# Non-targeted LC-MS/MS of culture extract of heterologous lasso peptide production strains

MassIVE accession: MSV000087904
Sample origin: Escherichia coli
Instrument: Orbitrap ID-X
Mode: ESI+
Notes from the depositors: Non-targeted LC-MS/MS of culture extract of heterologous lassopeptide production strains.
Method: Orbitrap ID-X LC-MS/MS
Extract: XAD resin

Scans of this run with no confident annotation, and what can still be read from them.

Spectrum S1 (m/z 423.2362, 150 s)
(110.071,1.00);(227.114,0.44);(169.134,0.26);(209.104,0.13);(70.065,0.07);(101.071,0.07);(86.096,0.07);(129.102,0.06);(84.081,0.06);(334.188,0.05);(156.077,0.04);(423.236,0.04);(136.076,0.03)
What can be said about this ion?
Best ion formula, uncertain: C19H31N6O5+.
Possible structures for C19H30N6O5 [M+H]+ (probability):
CC(NC(=O)C(Cc1cnc[nH]1)NC(=O)C(NC(=O)C1CCCN1)C(C)C)C(=O)O (in silico): 11%
CC(NC(=O)C(NC(=O)C1CCCN1)C(C)C)C(=O)NC(Cc1cnc[nH]1)C(=O)O (in silico): 4%
not listed: 85%
Assigned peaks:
70.065 C4H8N+
84.081 C5H10N+
86.096 C5H12N+
101.071 C4H9N2O+
110.071 C5H8N3+
129.102 C6H13N2O+
156.077 C6H10N3O2+
169.134 C9H17N2O+
209.104 C9H13N4O2+
227.114 C9H15N4O3+
334.188 C16H24N5O3+
423.236 C19H31N6O5+ precursor

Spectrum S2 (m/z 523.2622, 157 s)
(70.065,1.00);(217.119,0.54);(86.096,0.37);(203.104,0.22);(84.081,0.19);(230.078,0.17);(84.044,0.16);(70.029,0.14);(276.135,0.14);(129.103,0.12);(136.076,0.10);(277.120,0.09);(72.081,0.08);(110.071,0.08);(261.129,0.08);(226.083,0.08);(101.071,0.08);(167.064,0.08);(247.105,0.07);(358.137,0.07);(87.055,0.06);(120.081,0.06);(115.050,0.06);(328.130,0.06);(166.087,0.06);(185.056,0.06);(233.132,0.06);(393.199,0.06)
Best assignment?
By mass alone: 166.087 C9H12NO2+, 136.076 C8H10NO+, 129.103 C6H13N2O+, 120.081 C8H10N+, 115.050 C4H7N2O2+, 110.071 C5H8N3+, 101.071 C4H9N2O+, 87.055 C3H7N2O+, 86.096 C5H12N+, 84.081 C5H10N+, 84.044 C4H6NO+, 72.081 C4H10N+, 70.065 C4H8N+, 70.029 C3H4NO+. Often a marker: 84.081 (lysine or pipecolate immonium), 84.044 (glutamate or glutamine fragment), 70.065 (proline immonium); isomers are possible. Ranked ion formulas (unconfirmed): C21H39N4O11+, score 0.13.

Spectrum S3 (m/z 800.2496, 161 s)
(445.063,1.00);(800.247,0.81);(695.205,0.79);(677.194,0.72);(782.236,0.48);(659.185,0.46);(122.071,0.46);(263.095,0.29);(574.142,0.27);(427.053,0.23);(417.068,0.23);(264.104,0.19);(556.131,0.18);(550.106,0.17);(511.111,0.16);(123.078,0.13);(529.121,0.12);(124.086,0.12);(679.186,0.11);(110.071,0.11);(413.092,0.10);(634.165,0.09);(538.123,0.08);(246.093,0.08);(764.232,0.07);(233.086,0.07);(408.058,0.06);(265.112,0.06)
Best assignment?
Mass differences fit H2O to 782.236. By mass alone: 124.086 C6H10N3+, 122.071 C6H8N3+, 110.071 C5H8N3+.

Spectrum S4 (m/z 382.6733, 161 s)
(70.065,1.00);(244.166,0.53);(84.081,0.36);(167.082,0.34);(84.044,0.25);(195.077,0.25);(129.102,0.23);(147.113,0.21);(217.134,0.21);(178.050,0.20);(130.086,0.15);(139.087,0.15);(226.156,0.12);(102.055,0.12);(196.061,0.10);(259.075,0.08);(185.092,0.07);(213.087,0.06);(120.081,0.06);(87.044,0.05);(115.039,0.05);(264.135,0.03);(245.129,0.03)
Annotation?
By mass alone: 167.082 C8H11N2O2+, 147.113 C6H15N2O2+, 139.087 C7H11N2O+, 130.086 C6H12NO2+, 129.102 C6H13N2O+, 120.081 C8H10N+, 115.039 C5H7O3+, 102.055 C4H8NO2+, 87.044 C4H7O2+, 84.081 C5H10N+, 84.044 C4H6NO+, 70.065 C4H8N+. Often a marker: 84.081 (lysine or pipecolate immonium), 84.044 (glutamate or glutamine fragment), 70.065 (proline immonium); isomers are possible.

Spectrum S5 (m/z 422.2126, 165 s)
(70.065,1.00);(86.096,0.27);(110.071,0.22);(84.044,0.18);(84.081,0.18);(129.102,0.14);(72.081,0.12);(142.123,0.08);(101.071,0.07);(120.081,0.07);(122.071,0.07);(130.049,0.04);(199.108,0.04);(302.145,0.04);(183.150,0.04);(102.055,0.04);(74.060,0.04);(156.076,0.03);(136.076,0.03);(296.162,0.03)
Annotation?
By mass alone: 142.123 C8H16NO+, 129.102 C6H13N2O+, 122.071 C6H8N3+, 120.081 C8H10N+, 110.071 C5H8N3+, 101.071 C4H9N2O+, 86.096 C5H12N+, 84.081 C5H10N+, 84.044 C4H6NO+, 72.081 C4H10N+, 70.065 C4H8N+. Often a marker: 110.071 (histidine immonium), 86.096 (leucine or isoleucine immonium), 84.081 (lysine or pipecolate immonium); isomers are possible.

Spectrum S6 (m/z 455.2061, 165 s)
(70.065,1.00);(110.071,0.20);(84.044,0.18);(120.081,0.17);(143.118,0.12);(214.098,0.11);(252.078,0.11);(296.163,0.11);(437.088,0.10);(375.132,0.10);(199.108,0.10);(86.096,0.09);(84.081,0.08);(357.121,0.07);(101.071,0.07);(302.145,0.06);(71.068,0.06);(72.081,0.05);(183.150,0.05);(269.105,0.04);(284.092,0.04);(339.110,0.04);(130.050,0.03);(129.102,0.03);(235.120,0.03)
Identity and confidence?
By mass alone: 143.118 C7H15N2O+, 120.081 C8H10N+, 110.071 C5H8N3+, 101.071 C4H9N2O+, 86.096 C5H12N+, 84.081 C5H10N+, 84.044 C4H6NO+, 70.065 C4H8N+. Often a marker: 120.081 (phenylalanine immonium), 110.071 (histidine immonium), 84.044 (glutamate or glutamine fragment); isomers are possible.

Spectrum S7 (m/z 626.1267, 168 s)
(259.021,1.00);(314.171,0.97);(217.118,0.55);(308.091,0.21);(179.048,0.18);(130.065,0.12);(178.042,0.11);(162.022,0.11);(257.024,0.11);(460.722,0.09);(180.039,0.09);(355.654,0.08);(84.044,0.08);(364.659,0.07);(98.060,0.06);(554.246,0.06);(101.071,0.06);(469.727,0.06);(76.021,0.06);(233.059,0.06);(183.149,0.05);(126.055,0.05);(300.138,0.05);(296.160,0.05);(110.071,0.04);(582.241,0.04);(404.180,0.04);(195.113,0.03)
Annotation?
By mass alone: 130.065 C9H8N+, 101.071 C4H9N2O+, 98.060 C5H8NO+, 84.044 C4H6NO+.

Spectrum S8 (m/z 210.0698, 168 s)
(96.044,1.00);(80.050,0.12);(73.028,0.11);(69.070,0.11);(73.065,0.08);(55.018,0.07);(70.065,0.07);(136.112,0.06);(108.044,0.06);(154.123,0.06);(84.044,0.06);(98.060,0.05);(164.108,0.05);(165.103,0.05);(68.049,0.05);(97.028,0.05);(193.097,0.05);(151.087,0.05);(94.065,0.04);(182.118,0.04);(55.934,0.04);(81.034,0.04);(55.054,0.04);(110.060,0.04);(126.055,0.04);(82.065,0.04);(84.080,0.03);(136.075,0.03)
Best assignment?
By mass alone: 108.044 C6H6NO+, 98.060 C5H8NO+, 96.044 C5H6NO+, 84.044 C4H6NO+, 80.050 C5H6N+, 70.065 C4H8N+, 69.070 C5H9+, 55.018 C3H3O+. Ranked ion formulas (unconfirmed): C9H12N3OS+, score 0.26.

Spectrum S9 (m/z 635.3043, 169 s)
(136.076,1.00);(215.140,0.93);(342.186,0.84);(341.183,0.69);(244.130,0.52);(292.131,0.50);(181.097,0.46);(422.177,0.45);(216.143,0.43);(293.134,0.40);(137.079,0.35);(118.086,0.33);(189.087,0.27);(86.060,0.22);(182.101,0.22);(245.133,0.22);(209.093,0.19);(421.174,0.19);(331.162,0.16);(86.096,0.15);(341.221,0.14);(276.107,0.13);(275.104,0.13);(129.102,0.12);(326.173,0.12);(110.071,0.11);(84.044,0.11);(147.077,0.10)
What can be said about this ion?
Ion C29H43N6O10+, likely [M+H]+ of C29H42N6O10; structure open. Class: Carboxylic acids and derivatives. A better scan would help confirm this.
Possible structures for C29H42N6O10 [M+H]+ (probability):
CC(C)C(NC(=O)C1CCCN1C(=O)C(CCC(=O)O)NC(=O)C(CCC(N)=O)NC(=O)C(N)Cc1ccc(O)cc1)C(=O)O (in silico): 19%
not listed: 81%
Assigned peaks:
84.044 C4H6NO+
86.060 C4H8NO+
86.096 C5H12N+
110.071 C5H8N3+
118.086 C5H12NO2+
129.102 C6H13N2O+
136.076 C8H10NO+
147.077 C5H11N2O3+
181.097 C9H13N2O2+
209.093 C10H13N2O3+
215.140 C10H19N2O3+
244.130 C10H18N3O4+
275.104 C15H11N6+
276.107 C11H18NO7+
331.162 C13H23N4O6+
341.183 C15H25N4O5+
421.174 C21H27NO8+•
422.177 C16H28N3O10+

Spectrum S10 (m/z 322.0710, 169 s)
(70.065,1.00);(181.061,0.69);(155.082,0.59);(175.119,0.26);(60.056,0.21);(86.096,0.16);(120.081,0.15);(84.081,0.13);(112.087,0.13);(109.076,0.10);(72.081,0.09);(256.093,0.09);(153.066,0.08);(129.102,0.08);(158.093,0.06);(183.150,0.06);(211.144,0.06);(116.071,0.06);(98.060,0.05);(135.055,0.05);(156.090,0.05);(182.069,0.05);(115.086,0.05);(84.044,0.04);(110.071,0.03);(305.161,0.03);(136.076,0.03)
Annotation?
Ranked ion formulas (unconfirmed): C10H16N3O7S+, score 0.63. If right, neutral C10H15N3O7S, [M+H]+. Assuming C10H16N3O7S+: main product ions: 256.093 C10H14N3O5+, 181.061 C8H9N2O3+, 158.093 C6H12N3O2+, 155.082 C7H11N2O2+, 153.066 C7H9N2O2+, 135.055 C7H7N2O+, 129.102 C6H13N2O+, 120.081 C8H10N+, 116.071 C5H10NO2+, 115.086 C5H11N2O+, 112.087 C5H10N3+, 109.076 C6H9N2+, 98.060 C5H8NO+, 86.096 C5H12N+, 84.081 C5H10N+, 84.044 C4H6NO+, 72.081 C4H10N+, 70.065 C4H8N+.

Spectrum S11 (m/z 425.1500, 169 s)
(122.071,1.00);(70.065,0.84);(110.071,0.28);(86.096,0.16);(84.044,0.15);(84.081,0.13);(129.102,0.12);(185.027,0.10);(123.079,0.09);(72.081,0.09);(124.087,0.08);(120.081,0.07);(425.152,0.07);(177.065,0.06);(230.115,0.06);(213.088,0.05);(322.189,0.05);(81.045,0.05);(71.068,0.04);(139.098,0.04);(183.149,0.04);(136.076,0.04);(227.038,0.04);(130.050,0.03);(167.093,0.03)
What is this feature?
By mass alone: 129.102 C6H13N2O+, 124.087 C6H10N3+, 122.071 C6H8N3+, 120.081 C8H10N+, 110.071 C5H8N3+, 86.096 C5H12N+, 84.081 C5H10N+, 84.044 C4H6NO+, 72.081 C4H10N+, 70.065 C4H8N+. Often a marker: 110.071 (histidine immonium), 86.096 (leucine or isoleucine immonium), 84.044 (glutamate or glutamine fragment); isomers are possible. Ranked ion formulas (unconfirmed): C18H25N4O6S+, score 0.34; C21H22ClN6O2+, score 0.09.

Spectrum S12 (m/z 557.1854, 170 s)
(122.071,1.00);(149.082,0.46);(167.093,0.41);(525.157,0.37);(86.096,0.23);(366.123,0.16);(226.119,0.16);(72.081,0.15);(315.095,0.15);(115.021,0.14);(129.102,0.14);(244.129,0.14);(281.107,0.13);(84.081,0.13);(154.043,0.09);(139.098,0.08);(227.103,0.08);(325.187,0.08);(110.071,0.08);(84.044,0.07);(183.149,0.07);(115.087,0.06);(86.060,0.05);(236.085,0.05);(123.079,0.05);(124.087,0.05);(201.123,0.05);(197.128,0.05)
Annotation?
Mass differences fit CH4O to 525.157. By mass alone: 149.082 C7H9N4+, 139.098 C6H11N4+, 129.102 C6H13N2O+, 122.071 C6H8N3+, 115.087 C5H11N2O+, 110.071 C5H8N3+, 86.096 C5H12N+, 86.060 C4H8NO+, 84.081 C5H10N+, 84.044 C4H6NO+, 72.081 C4H10N+. Often a marker: 86.096 (leucine or isoleucine immonium); isomers are possible. Ranked ion formulas (unconfirmed): C21H29N6O12+, score 0.15.

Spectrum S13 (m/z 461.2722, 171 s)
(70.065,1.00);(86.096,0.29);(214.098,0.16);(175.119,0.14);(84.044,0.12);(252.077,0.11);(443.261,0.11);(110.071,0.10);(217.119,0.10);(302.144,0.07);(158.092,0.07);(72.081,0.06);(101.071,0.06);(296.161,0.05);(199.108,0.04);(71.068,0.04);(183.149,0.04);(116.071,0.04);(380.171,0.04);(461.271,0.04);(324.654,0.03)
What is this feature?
Mass differences fit H2O to 443.261. Ranked ion formulas (unconfirmed): C19H37N6O7+, score 0.52. If right, neutral C19H36N6O7, [M+H]+. Assuming C19H37N6O7+: fragments: 443.261 C19H35N6O6+, 296.161 C14H22N3O4+, 252.077 C14H10N3O2+, 214.098 C12H12N3O+, 199.108 C9H15N2O3+, 175.119 C6H15N4O2+, 158.092 C6H12N3O2+, 110.071 C5H8N3+, 101.071 C4H9N2O+, 86.096 C5H12N+, 84.044 C4H6NO+, 72.081 C4H10N+, 70.065 C4H8N+.

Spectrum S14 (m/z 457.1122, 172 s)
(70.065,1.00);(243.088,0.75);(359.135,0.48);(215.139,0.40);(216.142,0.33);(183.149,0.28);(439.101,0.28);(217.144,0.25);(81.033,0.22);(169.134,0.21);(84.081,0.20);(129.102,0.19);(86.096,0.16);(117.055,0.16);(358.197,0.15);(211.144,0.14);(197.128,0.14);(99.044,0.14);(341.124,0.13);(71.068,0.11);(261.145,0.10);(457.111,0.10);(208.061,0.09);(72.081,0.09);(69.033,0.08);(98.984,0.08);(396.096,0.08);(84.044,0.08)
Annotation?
Tentatively flavin mononucleotide, Cc1cc2nc3c(O)nc(=O)nc-3n(CC(O)C(O)C(O)COP(=O)(O)O)c2cc1C or a related isomer (C17H21N4O9P, [M+H]+). Class: Pteridines and derivatives.
Possible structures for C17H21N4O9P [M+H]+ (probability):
flavin mononucleotide, Cc1cc2nc3c(O)nc(=O)nc-3n(CC(O)C(O)C(O)COP(=O)(O)O)c2cc1C: 24%
Cc1cc2nc3c(=O)[nH]c(=O)nc-3n(CC(O)C(OP(=O)(O)O)C(O)CO)c2cc1C: 5%
Cc1cc2nc3c(=O)[nH]c(=O)nc-3n(CC(O)C(O)C(CO)OP(=O)(O)O)c2cc1C: 5%
not listed: 66%
Assigned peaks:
69.033 C4H5O+
70.065 C4H8N+
72.081 C4H10N+
81.033 C5H5O+
84.044 C4H6NO+
84.081 C5H10N+
86.096 C5H12N+
98.984 H4O4P+
99.044 C5H7O2+
117.055 C5H9O3+
129.102 C6H13N2O+
169.134 C9H17N2O+
197.128 C10H17N2O2+
208.061 C10H10NO4+
211.144 C11H19N2O2+
243.088 C12H11N4O2+
359.135 C17H19N4O5+
396.096 C16H19N3O7P+
439.101 C17H20N4O8P+
457.111 C17H22N4O9P+ precursor

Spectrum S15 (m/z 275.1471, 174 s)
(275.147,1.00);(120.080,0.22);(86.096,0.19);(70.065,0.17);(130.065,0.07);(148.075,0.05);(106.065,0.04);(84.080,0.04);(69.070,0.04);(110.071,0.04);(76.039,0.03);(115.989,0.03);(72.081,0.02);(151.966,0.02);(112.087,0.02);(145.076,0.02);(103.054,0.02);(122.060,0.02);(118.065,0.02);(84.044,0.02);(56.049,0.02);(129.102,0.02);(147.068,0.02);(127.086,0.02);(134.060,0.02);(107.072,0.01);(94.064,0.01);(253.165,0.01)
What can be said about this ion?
By mass alone: 120.080 C8H10N+, 118.065 C8H8N+, 112.087 C5H10N3+, 110.071 C5H8N3+, 106.065 C7H8N+, 103.054 C8H7+, 94.064 C6H8N+, 86.096 C5H12N+, 84.080 C5H10N+, 84.044 C4H6NO+, 76.039 C2H6NO2+, 72.081 C4H10N+, 70.065 C4H8N+, 69.070 C5H9+, 56.049 C3H6N+. Often a marker: 120.080 (phenylalanine immonium), 110.071 (histidine immonium), 86.096 (leucine or isoleucine immonium); isomers are possible. Ranked ion formulas (unconfirmed): C9H19N6O4+, score 0.16.

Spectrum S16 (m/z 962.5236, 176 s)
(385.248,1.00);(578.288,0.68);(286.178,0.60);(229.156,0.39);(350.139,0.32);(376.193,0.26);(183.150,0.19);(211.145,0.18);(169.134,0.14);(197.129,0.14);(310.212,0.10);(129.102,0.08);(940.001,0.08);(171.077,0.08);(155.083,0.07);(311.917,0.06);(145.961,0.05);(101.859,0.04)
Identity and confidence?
By mass alone: 171.077 C7H11N2O3+, 169.134 C9H17N2O+, 129.102 C6H13N2O+.

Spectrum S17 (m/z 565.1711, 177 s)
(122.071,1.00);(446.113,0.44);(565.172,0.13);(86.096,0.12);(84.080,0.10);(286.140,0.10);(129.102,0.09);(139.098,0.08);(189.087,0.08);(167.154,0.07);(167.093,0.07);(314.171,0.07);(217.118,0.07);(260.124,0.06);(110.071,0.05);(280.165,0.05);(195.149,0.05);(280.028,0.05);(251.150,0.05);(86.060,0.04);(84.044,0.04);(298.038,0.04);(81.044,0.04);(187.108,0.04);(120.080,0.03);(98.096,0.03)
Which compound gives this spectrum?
By mass alone: 167.154 C10H19N2+, 139.098 C6H11N4+, 122.071 C6H8N3+, 110.071 C5H8N3+, 86.096 C5H12N+, 84.080 C5H10N+.

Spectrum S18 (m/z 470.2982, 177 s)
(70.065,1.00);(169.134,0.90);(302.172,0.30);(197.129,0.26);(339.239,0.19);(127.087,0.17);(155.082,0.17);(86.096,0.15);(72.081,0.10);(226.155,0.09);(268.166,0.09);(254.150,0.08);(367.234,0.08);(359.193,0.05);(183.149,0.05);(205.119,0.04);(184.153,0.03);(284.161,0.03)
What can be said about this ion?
Best ion formula, uncertain: C22H40N5O6+.
Assigned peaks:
70.065 C4H8N+
72.081 C4H10N+
86.096 C5H12N+
127.087 C6H11N2O+
155.082 C7H11N2O2+
169.134 C9H17N2O+
183.149 C10H19N2O+
197.129 C10H17N2O2+
205.119 C8H17N2O4+
226.155 C11H20N3O2+
254.150 C12H20N3O3+
268.166 C13H22N3O3+
302.172 C13H24N3O5+
339.239 C17H31N4O3+
359.193 C15H27N4O6+
367.234 C18H31N4O4+

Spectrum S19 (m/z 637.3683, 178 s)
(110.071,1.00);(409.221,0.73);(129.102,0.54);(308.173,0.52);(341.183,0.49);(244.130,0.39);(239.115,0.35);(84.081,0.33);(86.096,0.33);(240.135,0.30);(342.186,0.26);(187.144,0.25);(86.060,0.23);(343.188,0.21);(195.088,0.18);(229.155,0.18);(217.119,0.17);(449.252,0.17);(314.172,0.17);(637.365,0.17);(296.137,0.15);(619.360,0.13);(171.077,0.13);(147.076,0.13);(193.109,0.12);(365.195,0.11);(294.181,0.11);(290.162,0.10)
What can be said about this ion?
By mass alone: 147.076 C5H11N2O3+, 129.102 C6H13N2O+, 110.071 C5H8N3+, 86.096 C5H12N+, 86.060 C4H8NO+, 84.081 C5H10N+. Often a marker: 110.071 (histidine immonium), 86.096 (leucine or isoleucine immonium), 84.081 (lysine or pipecolate immonium); isomers are possible.
